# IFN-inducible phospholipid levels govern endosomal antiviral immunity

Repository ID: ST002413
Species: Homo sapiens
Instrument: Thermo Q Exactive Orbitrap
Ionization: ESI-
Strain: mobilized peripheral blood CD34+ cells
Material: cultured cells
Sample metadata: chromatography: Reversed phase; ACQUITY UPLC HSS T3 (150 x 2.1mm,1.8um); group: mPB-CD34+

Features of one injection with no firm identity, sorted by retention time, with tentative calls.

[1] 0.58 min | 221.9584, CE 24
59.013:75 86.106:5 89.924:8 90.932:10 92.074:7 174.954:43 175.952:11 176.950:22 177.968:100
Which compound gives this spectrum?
Likely inorganic or metal-containing ion. Estimated probability 0.80.

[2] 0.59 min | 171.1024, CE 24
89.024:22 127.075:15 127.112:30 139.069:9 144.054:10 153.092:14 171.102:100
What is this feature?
Tentative composition C9H15O3-. The spectrum may be mixed.

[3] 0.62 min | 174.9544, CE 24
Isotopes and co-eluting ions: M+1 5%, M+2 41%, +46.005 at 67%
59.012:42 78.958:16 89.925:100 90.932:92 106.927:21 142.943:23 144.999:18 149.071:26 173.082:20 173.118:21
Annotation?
Likely inorganic or metal-containing ion. Estimated probability 0.80.

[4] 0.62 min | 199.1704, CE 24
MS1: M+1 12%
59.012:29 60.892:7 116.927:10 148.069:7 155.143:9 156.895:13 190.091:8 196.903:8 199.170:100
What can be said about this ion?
Tentative composition C12H23O2-. A better scan would help confirm this.

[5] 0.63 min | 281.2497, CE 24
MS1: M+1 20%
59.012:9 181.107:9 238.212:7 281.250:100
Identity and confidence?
Tentative composition C18H33O2-.

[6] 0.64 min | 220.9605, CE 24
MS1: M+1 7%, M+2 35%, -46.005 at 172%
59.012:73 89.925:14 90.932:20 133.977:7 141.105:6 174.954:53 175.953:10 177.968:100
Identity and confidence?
Likely inorganic or metal-containing ion. Estimated probability 0.80.

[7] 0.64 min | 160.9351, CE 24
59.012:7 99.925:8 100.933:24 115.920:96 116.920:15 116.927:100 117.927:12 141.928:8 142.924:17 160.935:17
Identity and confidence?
Likely inorganic or metal-containing ion. Estimated probability 0.80. The spectrum may be mixed.

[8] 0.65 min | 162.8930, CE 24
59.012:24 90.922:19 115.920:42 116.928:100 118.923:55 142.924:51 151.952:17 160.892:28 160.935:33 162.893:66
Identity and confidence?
Likely inorganic or metal-containing ion. Estimated probability 0.80. The spectrum may be mixed.

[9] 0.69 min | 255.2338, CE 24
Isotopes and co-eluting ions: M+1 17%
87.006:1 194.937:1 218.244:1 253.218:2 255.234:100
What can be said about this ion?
Tentative composition C16H31O2-.

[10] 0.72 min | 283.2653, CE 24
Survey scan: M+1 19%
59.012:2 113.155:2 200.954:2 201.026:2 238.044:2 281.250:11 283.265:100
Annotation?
C18H35O2-; most likely C18H36O2 as [M-H]-. No structure assigned.

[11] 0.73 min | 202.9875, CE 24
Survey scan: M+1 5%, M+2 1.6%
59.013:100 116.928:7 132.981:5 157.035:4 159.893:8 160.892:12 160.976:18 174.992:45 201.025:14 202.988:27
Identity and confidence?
Losses from the precursor: CO to 174.992, C2H2O to 160.976.

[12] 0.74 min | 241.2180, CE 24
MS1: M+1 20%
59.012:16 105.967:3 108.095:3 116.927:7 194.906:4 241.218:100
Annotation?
Tentative composition C15H29O2-. A better scan would help confirm this.

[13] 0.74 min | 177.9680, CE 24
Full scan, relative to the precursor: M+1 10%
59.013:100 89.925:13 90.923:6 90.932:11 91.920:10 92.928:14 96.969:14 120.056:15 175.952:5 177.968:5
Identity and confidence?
Likely inorganic or metal-containing ion. Estimated probability 0.80.

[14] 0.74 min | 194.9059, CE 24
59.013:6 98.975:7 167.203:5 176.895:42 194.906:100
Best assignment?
Likely inorganic or metal-containing ion. Estimated probability 0.65.

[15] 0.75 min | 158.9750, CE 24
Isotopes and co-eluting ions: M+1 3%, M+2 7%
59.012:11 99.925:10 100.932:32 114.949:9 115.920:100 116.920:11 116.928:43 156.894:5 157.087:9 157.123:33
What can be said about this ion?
Likely inorganic or metal-containing ion. Estimated probability 0.80.

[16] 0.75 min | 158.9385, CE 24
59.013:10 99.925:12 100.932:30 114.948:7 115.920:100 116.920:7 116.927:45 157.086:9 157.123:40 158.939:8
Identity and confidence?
Likely inorganic or metal-containing ion. Estimated probability 0.80. The spectrum may be mixed.

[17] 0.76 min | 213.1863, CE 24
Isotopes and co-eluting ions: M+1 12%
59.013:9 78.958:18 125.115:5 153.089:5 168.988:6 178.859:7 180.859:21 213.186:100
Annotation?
Tentative composition C13H25O2-. A better scan would help confirm this.

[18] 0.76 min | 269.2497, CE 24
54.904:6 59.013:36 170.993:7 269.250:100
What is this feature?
Tentative composition C17H33O2-. The spectrum may be mixed.

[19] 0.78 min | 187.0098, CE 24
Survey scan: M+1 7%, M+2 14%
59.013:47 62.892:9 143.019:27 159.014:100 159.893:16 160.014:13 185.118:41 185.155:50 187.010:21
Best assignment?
Losses from the precursor: CO to 159.014, CO2 to 143.019.

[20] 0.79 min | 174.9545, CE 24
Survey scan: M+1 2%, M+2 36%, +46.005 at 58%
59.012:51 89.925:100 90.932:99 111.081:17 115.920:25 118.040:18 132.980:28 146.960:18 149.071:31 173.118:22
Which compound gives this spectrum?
Likely inorganic or metal-containing ion. A better scan would help confirm this. Estimated probability 0.78.

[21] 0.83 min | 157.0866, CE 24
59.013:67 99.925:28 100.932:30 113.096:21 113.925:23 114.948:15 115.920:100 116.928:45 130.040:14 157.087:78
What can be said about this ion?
Unassigned. The spectrum may be mixed.

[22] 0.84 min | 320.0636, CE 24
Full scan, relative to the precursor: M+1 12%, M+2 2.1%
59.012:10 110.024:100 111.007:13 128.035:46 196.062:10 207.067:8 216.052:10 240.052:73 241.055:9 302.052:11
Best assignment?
Tentative composition C11H14NO10-. Another ion of the same compound would help confirm this. Estimated probability 0.81.
Peaks: 302.052: C11H12NO9- loss of H2O; 240.052: C10H10NO6- loss of CH4O4; 216.052: C8H10NO6- loss of C3H4O4; 196.062: C9H10NO4- loss of C2H4O6; 128.035: C5H6NO3- loss of C6H8O7

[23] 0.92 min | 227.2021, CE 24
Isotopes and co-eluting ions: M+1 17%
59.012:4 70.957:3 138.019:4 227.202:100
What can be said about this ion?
Tentative composition C14H27O2-. A better scan would help confirm this.

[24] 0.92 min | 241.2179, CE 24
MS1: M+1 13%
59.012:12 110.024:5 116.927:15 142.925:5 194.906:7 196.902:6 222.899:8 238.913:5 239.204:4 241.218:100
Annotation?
Tentative composition C15H29O2-. A better scan would help confirm this.

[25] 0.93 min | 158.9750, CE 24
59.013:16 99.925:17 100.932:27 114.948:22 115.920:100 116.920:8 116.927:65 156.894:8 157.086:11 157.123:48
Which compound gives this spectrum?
Likely inorganic or metal-containing ion. Estimated probability 0.80. The spectrum may be mixed.

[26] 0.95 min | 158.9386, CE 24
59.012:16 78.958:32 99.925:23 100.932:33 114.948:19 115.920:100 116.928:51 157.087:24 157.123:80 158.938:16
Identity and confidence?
Likely inorganic or metal-containing ion. Estimated probability 0.80. The spectrum may be mixed.

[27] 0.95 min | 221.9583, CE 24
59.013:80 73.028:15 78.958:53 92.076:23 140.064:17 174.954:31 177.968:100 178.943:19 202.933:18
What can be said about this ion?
Likely inorganic or metal-containing ion. Estimated probability 0.80.

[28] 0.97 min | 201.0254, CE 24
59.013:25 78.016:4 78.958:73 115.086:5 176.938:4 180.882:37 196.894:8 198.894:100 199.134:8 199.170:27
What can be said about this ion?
Likely inorganic or metal-containing ion. Estimated probability 0.65.

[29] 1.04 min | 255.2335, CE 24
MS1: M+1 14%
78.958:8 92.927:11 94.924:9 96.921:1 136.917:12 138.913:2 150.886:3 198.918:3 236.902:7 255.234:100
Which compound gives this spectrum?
Tentative composition C16H31O2-. A better scan would help confirm this.

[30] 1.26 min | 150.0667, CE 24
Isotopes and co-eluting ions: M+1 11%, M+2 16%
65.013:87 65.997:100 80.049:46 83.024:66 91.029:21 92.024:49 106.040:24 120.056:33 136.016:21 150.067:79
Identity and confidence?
Losses from the precursor: CH2O to 120.056.

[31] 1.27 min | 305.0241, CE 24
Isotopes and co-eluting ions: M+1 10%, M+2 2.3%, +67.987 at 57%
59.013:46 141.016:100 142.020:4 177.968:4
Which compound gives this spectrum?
Probably not a sample metabolite as such: salt cluster ion, C8H12O8Na3-. Estimated probability 0.97.

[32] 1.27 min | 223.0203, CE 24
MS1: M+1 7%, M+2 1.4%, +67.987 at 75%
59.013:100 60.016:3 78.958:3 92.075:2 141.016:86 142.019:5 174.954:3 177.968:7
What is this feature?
Probably not a sample metabolite as such: salt cluster ion, C6H9O6Na2-. Estimated probability 0.97.

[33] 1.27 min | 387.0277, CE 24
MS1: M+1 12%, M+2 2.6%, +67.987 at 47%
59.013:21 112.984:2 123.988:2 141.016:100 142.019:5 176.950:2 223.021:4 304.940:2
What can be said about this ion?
Probably not a sample metabolite as such: salt cluster ion, C10H15O10Na4-. Estimated probability 0.86.

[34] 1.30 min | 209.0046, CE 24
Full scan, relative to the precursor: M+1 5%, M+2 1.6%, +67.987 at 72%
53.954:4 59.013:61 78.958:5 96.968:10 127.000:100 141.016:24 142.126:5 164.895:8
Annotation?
Probably not a sample metabolite as such: salt cluster ion, C5H7O6Na2-. Estimated probability 0.97.
